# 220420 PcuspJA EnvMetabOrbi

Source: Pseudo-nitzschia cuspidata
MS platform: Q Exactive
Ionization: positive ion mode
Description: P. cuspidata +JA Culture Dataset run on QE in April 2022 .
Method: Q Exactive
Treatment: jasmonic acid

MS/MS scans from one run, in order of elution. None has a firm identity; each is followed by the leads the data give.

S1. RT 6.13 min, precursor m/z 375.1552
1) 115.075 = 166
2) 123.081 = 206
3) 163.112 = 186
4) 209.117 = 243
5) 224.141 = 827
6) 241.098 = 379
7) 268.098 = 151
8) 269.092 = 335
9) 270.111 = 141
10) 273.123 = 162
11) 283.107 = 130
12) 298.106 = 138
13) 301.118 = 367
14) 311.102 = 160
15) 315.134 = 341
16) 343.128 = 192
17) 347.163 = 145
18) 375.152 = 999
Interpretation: Mass differences fit CH4O to 343.128, C2H4O2 to 315.134. Tentative formulas, best first: C19H23N2O6+ (score 0.68, explains 70%). Top candidate: [M+H]+ of C19H22N2O6. If C19H23N2O6+: assigned ions: 315.134 C17H19N2O4+, 301.118 C16H17N2O4+, 283.107 C16H15N2O3+, 269.092 C15H13N2O3+, 268.098 C16H14NO3+, 241.098 C14H13N2O2+, 209.117 C12H17O3+, 163.112 C11H15O+, 115.075 C6H11O2+.

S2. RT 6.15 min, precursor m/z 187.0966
1) 79.055 = 78 = C6H7+
2) 81.034 = 66 = C5H5O+
3) 81.070 = 33
4) 85.065 = 140 = C5H9O+
5) 87.044 = 21
6) 91.054 = 13
7) 95.049 = 999 = C6H7O+ (C3H8O3 lost)
8) 97.065 = 28
9) 101.060 = 14
10) 109.065 = 211 = C7H9O+ (C2H6O3 lost)
11) 113.060 = 102 = C6H9O2+ (C3H6O2 lost)
12) 123.044 = 120 = C7H7O2+ (C2H8O2 lost)
13) 123.080 = 20
14) 127.076 = 97 = C7H11O2+ (C2H4O2 lost)
15) 131.086 = 16
16) 141.055 = 103 = C7H9O3+ (C2H6O lost)
17) 155.071 = 31
18) 159.081 = 33
Interpretation: Likely formula C9H14O4 ([M+H]+, ion C9H15O4+). Estimated probability 0.74.
Structure candidates for C9H14O4 [M+H]+, most likely first: 0.27 dimethyl (E)-hept-3-enedioate, COC(=O)CC=CCCC(=O)OC | 0.04 COC(=O)C1(C)OC12CCC2OC | 0.04 dimethyl 3-methylidenehexanedioate, C=C(CCC(=O)OC)CC(=O)OC | 0.65 other

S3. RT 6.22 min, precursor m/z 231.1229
1) 82.042 = 112
2) 83.049 = 92 = C5H7O+
3) 93.070 = 197 = C7H9+
4) 110.036 = 172 = C6H6O2+•
5) 111.044 = 200 = C6H7O2+
6) 111.081 = 151 = C7H11O+
7) 121.065 = 151 = C8H9O+
8) 121.101 = 685
9) 123.117 = 174 = C9H15+
10) 128.047 = 655
11) 139.076 = 999 = C8H11O2+ (C3H8O3 lost)
12) 149.096 = 330 = C10H13O+ (CH6O4 lost)
13) 165.091 = 96 = C10H13O2+ (CH6O3 lost)
14) 166.099 = 124 = C10H14O2+•
15) 167.071 = 618 = C9H11O3+ (C2H8O2 lost)
16) 167.107 = 554 = C10H15O2+ (CH2O2 + H2O lost)
17) 171.117 = 340
18) 214.108 = 270
Interpretation: Best ion formula, uncertain: C11H19O5+. Estimated probability 0.82.

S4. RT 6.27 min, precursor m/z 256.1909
1) 109.065 = 231 = C7H9O+
2) 111.044 = 689 = C6H7O2+
3) 111.081 = 469 = C7H11O+
4) 113.060 = 465 = C6H9O2+
5) 119.086 = 115 = C9H11+
6) 147.117 = 115 = C11H15+
7) 151.076 = 105
8) 161.096 = 110 = C11H13O+ (C3H13NO2 lost)
9) 164.107 = 169
10) 175.112 = 301 = C12H15O+ (C2H11NO2 lost)
11) 179.071 = 193
12) 179.107 = 159 = C11H15O2+ (C3H11NO lost)
13) 193.123 = 462 = C12H17O2+ (C2H9NO lost)
14) 203.107 = 277
15) 206.117 = 114
16) 221.084 = 195
17) 221.118 = 999
18) 239.128 = 912
Interpretation: Likely formula C14H22O3 ([M+NH4]+, ion C14H26NO3+). Estimated probability 0.83.

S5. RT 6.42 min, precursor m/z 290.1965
1) 95.086 = 166 = C7H11+
2) 97.065 = 691 = C6H9O+
3) 109.065 = 191 = C7H9O+
4) 109.101 = 239 = C8H13+
5) 123.081 = 154
6) 135.081 = 177 = C9H11O+
7) 137.096 = 315
8) 149.096 = 171 = C10H13O+
9) 159.117 = 159 = C12H15+
10) 163.076 = 162
11) 177.128 = 559 = C12H17O+
12) 195.102 = 191 = C11H15O3+ (C3H13NO2 lost)
13) 195.138 = 999 = C12H19O2+ (C2H9NO3 lost)
14) 205.123 = 283 = C13H17O2+ (CH11NO3 lost)
15) 223.097 = 380
16) 223.133 = 596 = C13H19O3+ (CH9NO2 lost)
17) 241.108 = 297
18) 241.144 = 246 = C13H21O4+ (CH7NO lost)
Interpretation: Best ion formula, uncertain: C14H28NO5+. Estimated probability 0.81.

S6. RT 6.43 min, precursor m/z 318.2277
1) 95.086 = 183 = C7H11+
2) 97.065 = 269 = C6H9O+
3) 109.065 = 245 = C7H9O+
4) 113.060 = 254 = C6H9O2+
5) 115.076 = 322 = C6H11O2+
6) 121.101 = 213
7) 123.081 = 391
8) 135.081 = 186 = C9H11O+
9) 137.096 = 200
10) 149.096 = 179 = C10H13O+
11) 153.091 = 184 = C9H13O2+
12) 169.086 = 818 = C9H13O3+
13) 177.091 = 197
14) 177.127 = 182
15) 223.133 = 293 = C13H19O3+ (C3H13NO2 lost)
16) 227.128 = 999
17) 269.139 = 205
18) 283.154 = 236
Interpretation: Likely formula C16H28O5 ([M+NH4]+, ion C16H32NO5+). A better scan would help confirm this. Estimated probability 0.90.

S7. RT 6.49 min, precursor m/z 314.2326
1) 97.065 = 769 = C6H9O+
2) 109.065 = 398 = C7H9O+
3) 109.101 = 370 = C8H13+
4) 111.044 = 280 = C6H7O2+
5) 113.060 = 284 = C6H9O2+
6) 115.076 = 999 = C6H11O2+
7) 121.101 = 274
8) 123.080 = 381
9) 167.071 = 343 = C9H11O3+
10) 191.107 = 348
11) 219.103 = 314
12) 219.138 = 295 = C14H19O2+ (C3H13NO2 lost)
13) 233.154 = 278 = C15H21O2+ (C2H11NO2 lost)
14) 261.149 = 528
15) 265.108 = 327
16) 279.123 = 285
17) 279.159 = 764
18) 297.132 = 372
Interpretation: Best ion formula, uncertain: C17H32NO4+. Estimated probability 0.75.

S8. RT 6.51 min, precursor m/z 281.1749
1) 109.065 = 142 = C7H9O+
2) 119.086 = 168 = C9H11+
3) 121.101 = 712
4) 123.081 = 892
5) 151.076 = 311 = C9H11O2+
6) 159.117 = 142 = C12H15+
7) 163.112 = 195 = C11H15O+
8) 175.076 = 142
9) 175.112 = 139 = C12H15O+
10) 183.102 = 168 = C10H15O3+ (C6H10O lost)
11) 193.086 = 200 = C11H13O3+ (C5H12O lost)
12) 203.107 = 214 = C13H15O2+ (C3H10O2 lost)
13) 213.128 = 197 = C15H17O+ (CH8O3 lost)
14) 221.117 = 138 = C13H17O3+ (C3H8O lost)
15) 235.133 = 165 = C14H19O3+ (C2H6O lost)
16) 245.117 = 138
17) 249.149 = 224 = C15H21O3+ (CH4O lost)
18) 263.128 = 999
Interpretation: Ion formula C16H25O4+; adduct and structure open. Estimated probability 1.00.
